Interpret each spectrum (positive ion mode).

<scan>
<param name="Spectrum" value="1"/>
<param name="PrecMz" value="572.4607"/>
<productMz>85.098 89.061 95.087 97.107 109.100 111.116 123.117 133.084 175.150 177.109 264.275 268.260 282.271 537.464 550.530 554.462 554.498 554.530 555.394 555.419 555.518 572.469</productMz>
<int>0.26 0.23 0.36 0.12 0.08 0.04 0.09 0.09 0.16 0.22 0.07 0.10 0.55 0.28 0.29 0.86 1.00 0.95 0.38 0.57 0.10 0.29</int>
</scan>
Ion formula probably C34H63NNaO4+. Another ion of the same compound would help confirm this. Some main peaks are unassigned, so the spectrum may be mixed. Observed at 644 s.

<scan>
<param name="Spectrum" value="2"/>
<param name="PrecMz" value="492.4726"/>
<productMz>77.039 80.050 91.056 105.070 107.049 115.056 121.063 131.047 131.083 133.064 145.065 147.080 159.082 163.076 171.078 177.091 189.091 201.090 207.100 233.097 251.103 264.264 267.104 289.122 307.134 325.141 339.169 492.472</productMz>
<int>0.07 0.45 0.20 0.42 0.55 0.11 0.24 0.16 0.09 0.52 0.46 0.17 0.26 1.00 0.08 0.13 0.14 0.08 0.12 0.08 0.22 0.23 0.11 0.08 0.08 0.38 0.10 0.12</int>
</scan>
By mass alone: 105.070 C8H9+, 80.050 C5H6N+, 77.039 C6H5+. Observed at 647 s.

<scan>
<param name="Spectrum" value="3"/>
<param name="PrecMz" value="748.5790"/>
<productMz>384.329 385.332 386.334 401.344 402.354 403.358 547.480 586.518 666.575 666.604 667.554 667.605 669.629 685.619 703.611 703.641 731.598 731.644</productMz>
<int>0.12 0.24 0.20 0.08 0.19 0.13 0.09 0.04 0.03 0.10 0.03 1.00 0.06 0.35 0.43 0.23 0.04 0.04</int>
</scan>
Ranked ion formulas (unconfirmed): C41H83NO8P+, score 0.15. Observed at 644 s.

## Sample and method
Source given for the study: unidentified soil organisms
Instrument: TripleTOF 5600
Material: soil
Method: positive mode, TripleTOF 5600
Data set: Nitrogen deposition soil samples
